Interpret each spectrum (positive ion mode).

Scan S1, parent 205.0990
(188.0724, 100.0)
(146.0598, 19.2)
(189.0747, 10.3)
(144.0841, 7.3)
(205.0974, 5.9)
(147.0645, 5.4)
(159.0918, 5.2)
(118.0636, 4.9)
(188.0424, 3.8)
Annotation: [M+H]+ of C11H12N2O2, probably Tryptophan, NC(Cc1c[nH]c2ccccc12)C(=O)O. (p = 0.83). Retention 75 s.
Chance of each structure for C11H12N2O2 [M+H]+: Tryptophan, NC(Cc1c[nH]c2ccccc12)C(=O)O 83%; something else 17%
Assigned peaks: 205.0974 C11H13N2O2+ precursor; 188.0724 C11H10NO2+ (NH3 lost); 159.0918 C10H11N2+ tryptophan immonium; 146.0598 C9H8NO+ (C2H5NO lost); 118.0636 C8H8N+ (*c1c[nH]c2ccccc12)

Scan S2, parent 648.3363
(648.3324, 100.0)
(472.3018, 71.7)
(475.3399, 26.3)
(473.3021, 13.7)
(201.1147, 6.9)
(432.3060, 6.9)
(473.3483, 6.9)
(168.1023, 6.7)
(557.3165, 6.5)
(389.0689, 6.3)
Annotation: Tentative composition C32H51NNaO11+. A better scan would help confirm this. (p = 0.80). Retention 209 s.
Chance of each structure for C32H51NO11 [M+Na]+: CC(CCC(=O)NCC(=O)O)C1CCC2C3CCC4CC(OC5OC(C(=O)O)C(O)C(O)C5O)CCC4(C)C3CC(O)C12C (in silico) 6%; Glycochenodeoxycholic acid 3-glucuronide, CC(CCC(=O)NCC(=O)O)C1CCC2C3C(O)CC4CC(OC5OC(C(=O)O)C(O)C(O)C5O)CCC4(C)C3CCC12C 4%; something else 90%
Assigned peaks: 648.3324 C32H51NNaO11+ precursor; 473.3483 C26H49O7+; 472.3018 C26H43NNaO5+; 168.1023 C9H14NO2+

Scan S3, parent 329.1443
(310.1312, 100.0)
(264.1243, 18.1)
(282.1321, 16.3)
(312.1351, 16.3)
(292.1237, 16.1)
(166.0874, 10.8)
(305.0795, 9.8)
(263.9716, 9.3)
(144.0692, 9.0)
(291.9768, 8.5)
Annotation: Tentative composition C15H22NO7+. The selected precursor is its M+1 isotope peak. (p = 0.58). Retention 45 s.

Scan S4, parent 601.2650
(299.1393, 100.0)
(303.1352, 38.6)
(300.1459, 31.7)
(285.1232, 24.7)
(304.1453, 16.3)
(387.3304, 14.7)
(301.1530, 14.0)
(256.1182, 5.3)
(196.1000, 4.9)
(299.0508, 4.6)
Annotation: Tentative composition C33H37N4O7+. (p = 0.68). Retention 216 s.
Assigned peaks: 304.1453 C19H18N3O+; 300.1459 C14H22NO6+; 299.1393 C17H19N2O3+; 285.1232 C16H17N2O3+; 256.1182 C12H18NO5+

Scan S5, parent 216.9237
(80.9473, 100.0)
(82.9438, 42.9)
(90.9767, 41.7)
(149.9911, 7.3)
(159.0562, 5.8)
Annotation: Likely salt cluster ion: C2O2ClF3Na3+. (p = 0.97). Retention 13 s.

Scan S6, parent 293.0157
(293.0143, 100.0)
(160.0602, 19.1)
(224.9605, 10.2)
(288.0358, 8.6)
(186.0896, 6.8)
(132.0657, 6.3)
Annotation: The ion is C9H10N4NaO2S2+. Another ion of the same compound would help confirm this. Retention 147 s.

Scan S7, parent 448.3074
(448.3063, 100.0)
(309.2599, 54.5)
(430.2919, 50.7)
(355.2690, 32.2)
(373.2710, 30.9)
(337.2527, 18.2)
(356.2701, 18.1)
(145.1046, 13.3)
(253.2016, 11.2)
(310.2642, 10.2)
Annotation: C26H42NO5+; most likely C26H41NO5 as [M+H]+. No structure assigned. (p = 0.88). Retention 217 s.
Chance of each structure for C26H41NO5 [M+H]+: CC(CCC(=O)NCC(=O)O)C1CCC2C3CCC4CC(O)CCC4(C)C3CC(=O)C12C (in silico) 15%; 7-oxo-glycolithocholate, CC(CCC(=O)NCC(=O)O)C1CCC2C3C(=O)CC4CC(O)CCC4(C)C3CCC12C 3%; something else 82%
Assigned peaks: 448.3063 C26H42NO5+ precursor; 430.2919 C26H40NO4+ (H2O lost); 373.2710 C24H37O3+ (C2H5NO2 lost); 337.2527 C24H33O+; 309.2599 C23H33+

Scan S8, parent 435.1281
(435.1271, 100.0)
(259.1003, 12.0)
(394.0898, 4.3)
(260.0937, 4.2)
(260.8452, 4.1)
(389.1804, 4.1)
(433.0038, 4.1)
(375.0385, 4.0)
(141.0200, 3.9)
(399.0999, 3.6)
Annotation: Tentative composition C19H24NaO10+. A better scan would help confirm this. Retention 168 s.

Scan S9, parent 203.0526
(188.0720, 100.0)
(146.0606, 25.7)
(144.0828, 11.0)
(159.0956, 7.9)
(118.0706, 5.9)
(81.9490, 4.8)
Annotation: Likely calcium adduct ion: CaC8H16OCl+. (p = 0.52). Retention 88 s.

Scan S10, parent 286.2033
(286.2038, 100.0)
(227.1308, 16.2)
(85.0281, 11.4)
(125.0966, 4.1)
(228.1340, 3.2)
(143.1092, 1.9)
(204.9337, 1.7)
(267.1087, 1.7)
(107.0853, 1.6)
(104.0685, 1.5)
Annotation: The ion is C15H28NO4+. Retention 172 s.

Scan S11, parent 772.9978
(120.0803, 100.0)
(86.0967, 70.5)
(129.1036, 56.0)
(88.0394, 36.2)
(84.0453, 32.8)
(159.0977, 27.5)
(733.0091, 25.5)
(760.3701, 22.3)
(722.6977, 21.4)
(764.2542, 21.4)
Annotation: Low-mass fragments fit 88.0394 C3H6NO2+, 86.0967 C5H12N+, 84.0453 C4H6NO+. Often a marker: 86.0967 (leucine or isoleucine immonium), 84.0453 (glutamate or glutamine fragment); isomers are possible. Retention 213 s.

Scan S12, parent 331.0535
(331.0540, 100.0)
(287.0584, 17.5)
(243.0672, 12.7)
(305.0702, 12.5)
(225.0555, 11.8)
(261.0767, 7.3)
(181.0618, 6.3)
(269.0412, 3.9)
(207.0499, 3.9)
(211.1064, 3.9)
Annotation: The ion is C10H16KN2O8+. Another ion of the same compound would help confirm this. Retention 18 s.

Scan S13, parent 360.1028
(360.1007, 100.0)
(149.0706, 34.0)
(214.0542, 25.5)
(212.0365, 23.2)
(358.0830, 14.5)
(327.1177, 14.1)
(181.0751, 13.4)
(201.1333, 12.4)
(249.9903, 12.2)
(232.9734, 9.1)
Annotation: Tentative composition C17H18N3O4S+. (p = 0.55). Retention 154 s.
Chance of each structure: Omeprazole sulfide 5-carboxylic acid, COc1ccc2nc(SCc3ncc(C(=O)O)c(OC)c3C)[nH]c2c1 as [M+H]+ 11%; COc1ccc2nc(S(=O)Cc3ncc(CO)c(OC)c3CO)[nH]c2c1 as [M+H-H2O]+ (in silico) 3%; something else 86%
Assigned peaks: 360.1007 C17H18N3O4S+ precursor; 214.0542 C9H12NO3S+; 181.0751 C12H9N2+; 149.0706 C8H9N2O+

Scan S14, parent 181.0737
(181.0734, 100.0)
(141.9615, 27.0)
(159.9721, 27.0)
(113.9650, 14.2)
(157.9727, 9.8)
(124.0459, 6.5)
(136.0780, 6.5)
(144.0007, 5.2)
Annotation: Likely inorganic or metal-containing ion. (p = 0.80). Retention 99 s.

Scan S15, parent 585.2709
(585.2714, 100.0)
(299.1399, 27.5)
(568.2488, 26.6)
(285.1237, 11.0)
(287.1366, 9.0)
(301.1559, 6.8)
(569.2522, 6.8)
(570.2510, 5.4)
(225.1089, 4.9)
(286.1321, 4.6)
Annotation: Tentative composition C33H37N4O6+. Class: Tetrapyrroles and derivatives. (p = 0.66). Retention 175 s.
Assigned peaks: 585.2714 C33H37N4O6+ precursor; 568.2488 C33H34N3O6+ (NH3 lost); 286.1321 C19H16N3+; 285.1237 C16H17N2O3+; 225.1089 C7H17N2O6+

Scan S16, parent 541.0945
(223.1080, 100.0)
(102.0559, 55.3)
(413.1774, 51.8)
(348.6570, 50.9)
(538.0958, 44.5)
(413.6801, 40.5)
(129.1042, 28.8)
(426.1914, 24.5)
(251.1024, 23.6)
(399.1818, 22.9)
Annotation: Low-mass fragments fit 102.0559 C4H8NO2+. Retention 122 s.

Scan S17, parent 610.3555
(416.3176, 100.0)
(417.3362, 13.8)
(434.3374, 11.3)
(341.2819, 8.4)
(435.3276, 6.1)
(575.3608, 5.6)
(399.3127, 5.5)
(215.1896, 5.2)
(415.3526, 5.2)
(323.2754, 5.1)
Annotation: C32H52NO10+; most likely C32H51NO10 as [M+H]+. No structure assigned. A better scan would help confirm this. (p = 0.75). Retention 220 s.
Chance of each structure for C32H51NO10 [M+H]+: CC(CCC(=O)NCC(=O)O)C1CCC2C3CCC4CC(OC5OC(C(=O)O)C(O)C(O)C5O)CCC4(C)C3CCC12C 35%; something else 65%
Assigned peaks: 417.3362 C27H45O3+; 416.3176 C26H42NO3+; 415.3526 C28H47O2+; 399.3127 C23H43O5+; 341.2819 C24H37O+; 323.2754 C24H35+

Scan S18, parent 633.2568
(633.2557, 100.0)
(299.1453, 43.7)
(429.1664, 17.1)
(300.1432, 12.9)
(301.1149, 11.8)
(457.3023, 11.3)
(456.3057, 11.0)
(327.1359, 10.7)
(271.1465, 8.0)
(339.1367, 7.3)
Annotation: Tentative composition C33H37N4O9+. The call may need more than this one scan. (p = 0.66). Retention 221 s.

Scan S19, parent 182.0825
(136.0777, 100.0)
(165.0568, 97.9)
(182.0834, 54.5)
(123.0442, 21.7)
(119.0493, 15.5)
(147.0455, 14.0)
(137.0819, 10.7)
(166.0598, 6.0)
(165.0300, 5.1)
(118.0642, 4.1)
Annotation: The ion is C9H12NO3+. A better scan would help confirm this. Retention 23 s.

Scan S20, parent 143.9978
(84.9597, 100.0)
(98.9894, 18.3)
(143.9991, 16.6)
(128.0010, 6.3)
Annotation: Likely inorganic or metal-containing ion. A better scan would help confirm this. (p = 0.77). Retention 12 s.

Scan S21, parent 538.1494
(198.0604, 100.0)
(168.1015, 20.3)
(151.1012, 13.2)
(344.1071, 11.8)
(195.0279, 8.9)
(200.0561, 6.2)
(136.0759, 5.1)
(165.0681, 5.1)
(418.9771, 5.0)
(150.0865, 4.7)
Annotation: Tentative composition C23H28N3O10S+. (p = 0.58). Retention 132 s.
Assigned peaks: 200.0561 C8H10NO5+; 168.1015 C9H14NO2+; 150.0865 C4H12N3O3+; 136.0759 C8H10NO+

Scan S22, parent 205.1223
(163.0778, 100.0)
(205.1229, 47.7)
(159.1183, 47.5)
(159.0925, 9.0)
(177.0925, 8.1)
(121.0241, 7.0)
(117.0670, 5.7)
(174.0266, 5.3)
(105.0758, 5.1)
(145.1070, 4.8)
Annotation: The ion is C13H17O2+. A better scan would help confirm this. Some main peaks are unassigned, so the spectrum may be mixed. Retention 185 s.

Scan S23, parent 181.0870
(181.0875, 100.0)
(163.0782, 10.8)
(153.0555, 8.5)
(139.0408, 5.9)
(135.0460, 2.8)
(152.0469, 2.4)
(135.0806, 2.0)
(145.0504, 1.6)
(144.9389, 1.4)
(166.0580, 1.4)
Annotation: C10H13O3+; most likely C10H12O3 as [M+H]+. No structure assigned. (p = 0.74). Retention 205 s.
Assigned peaks: 181.0875 C10H13O3+ precursor; 153.0555 C8H9O3+ (C2H4 lost); 139.0408 C7H7O3+ (C3H6 lost); 135.0806 C9H11O+ (CH2O2 lost)

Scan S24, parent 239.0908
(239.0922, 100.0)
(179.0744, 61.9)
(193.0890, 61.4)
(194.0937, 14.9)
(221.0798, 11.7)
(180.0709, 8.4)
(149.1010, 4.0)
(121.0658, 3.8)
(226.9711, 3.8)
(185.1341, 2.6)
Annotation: The ion is C12H15O5+. A better scan would help confirm this. Retention 160 s.

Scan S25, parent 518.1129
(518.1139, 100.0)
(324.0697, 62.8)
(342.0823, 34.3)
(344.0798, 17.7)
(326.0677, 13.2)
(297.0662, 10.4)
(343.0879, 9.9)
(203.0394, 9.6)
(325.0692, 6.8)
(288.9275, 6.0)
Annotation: Tentatively 1-hydroxymidazolam beta-glucuronide, O=C(O)C1OC(OCc2ncc3n2-c2ccc(Cl)cc2C(c2ccccc2F)=NC3)C(O)C(O)C1O or a related isomer (C24H21ClFN3O7, [M+H]+). Class: Benzodiazepines. (p = 0.62). Retention 170 s.
Chance of each structure for C24H21ClFN3O7 [M+H]+: 1-hydroxymidazolam beta-glucuronide, O=C(O)C1OC(OCc2ncc3n2-c2ccc(Cl)cc2C(c2ccccc2F)=NC3)C(O)C(O)C1O 62%; 4-hydroxymidazolam beta-glucuronide, Cc1ncc2n1-c1ccc(Cl)cc1C(c1ccccc1F)=NC2OC1OC(C(=O)O)C(O)C(O)C1O 5%; something else 33%
Assigned peaks: 518.1139 C24H22ClFN3O7+ precursor; 342.0823 C18H14ClFN3O+

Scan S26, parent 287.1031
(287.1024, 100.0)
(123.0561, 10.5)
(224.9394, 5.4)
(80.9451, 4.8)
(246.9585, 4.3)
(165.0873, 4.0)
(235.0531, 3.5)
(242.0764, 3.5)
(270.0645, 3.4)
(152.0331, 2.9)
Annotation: The ion is C13H16N2NaO4+. A better scan would help confirm this. Retention 133 s.

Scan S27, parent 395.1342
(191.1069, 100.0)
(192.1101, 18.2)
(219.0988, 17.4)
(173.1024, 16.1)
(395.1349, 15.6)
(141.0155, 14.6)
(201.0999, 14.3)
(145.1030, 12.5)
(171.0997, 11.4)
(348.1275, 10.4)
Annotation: The ion is C19H23O9+. A better scan would help confirm this. (p = 0.98). Retention 169 s.
Chance of each structure for C19H24O10 [M+H-H2O]+: CC(Cc1ccc(C(C)C(=O)OC2OC(C(=O)O)C(O)C(O)C2O)cc1)C(=O)O 15%; something else 85%
Assigned peaks: 395.1349 C19H23O9+ precursor; 191.1069 C12H15O2+; 171.0997 C9H15O3+; 145.1030 C11H13+

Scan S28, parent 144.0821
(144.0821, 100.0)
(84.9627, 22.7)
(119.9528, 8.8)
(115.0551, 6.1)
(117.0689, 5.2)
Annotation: The ion is C10H10N+. Retention 79 s.

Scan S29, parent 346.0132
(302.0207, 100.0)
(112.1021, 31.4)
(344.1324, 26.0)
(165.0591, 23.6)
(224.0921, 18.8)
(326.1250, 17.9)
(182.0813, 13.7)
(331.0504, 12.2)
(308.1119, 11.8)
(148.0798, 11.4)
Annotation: Neutral losses: CO2 to 302.0207. Retention 29 s.

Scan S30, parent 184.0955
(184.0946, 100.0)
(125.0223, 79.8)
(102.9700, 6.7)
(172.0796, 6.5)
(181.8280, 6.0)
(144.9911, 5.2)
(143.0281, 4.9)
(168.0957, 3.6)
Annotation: The ion is C7H15NNaO3+. A better scan would help confirm this. (p = 0.94). Retention 15 s.
Chance of each structure for C7H16NO3 [M+Na]+: Carnitine, C[N+](C)(C)CC(O)CC(=O)O 24%; something else 76%
Assigned peaks: 184.0946 C7H15NNaO3+ precursor; 125.0223 C4H6NaO3+ (C3H9N lost)

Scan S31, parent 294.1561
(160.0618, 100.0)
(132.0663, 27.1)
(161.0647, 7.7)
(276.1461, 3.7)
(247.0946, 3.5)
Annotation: C12H24NO7+; most likely C12H23NO7 as [M+H]+. No structure assigned. Class: Carboxylic acids and derivatives. (p = 0.77). Retention 26 s.
Assigned peaks: 160.0618 C6H10NO4+; 132.0663 C5H10NO3+

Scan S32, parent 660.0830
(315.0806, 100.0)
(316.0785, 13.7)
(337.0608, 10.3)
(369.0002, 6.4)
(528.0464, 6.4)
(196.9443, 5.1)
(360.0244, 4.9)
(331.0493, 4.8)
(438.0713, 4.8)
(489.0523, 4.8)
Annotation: Candidate ion formulas, none certain: C28H22NO18+ 0.16. Retention 26 s.

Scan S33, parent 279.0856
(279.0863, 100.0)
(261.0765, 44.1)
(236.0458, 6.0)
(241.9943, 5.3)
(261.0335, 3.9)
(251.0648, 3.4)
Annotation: Tentative composition C12H16NaO6+. A better scan would help confirm this. Retention 161 s.

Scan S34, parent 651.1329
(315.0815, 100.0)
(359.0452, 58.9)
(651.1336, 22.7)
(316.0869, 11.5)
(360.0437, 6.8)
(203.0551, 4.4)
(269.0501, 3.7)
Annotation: Candidate ion formulas, none certain: C32H27O15+ 0.27. Retention 17 s.

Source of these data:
Organism: Homo sapiens
Instrument: maXis
Preparation in this study: Blood plasma untargeted LC-MS/MS on a maXis qTOF, positive mode.
Material: blood plasma
Method: LC-MS/MS positive mode maXis
Treatment: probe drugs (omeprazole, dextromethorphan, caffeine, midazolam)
Clinical group: before antibiotics
Time: 300 min after dosing
Project: INN - Drug Metabolism Blood
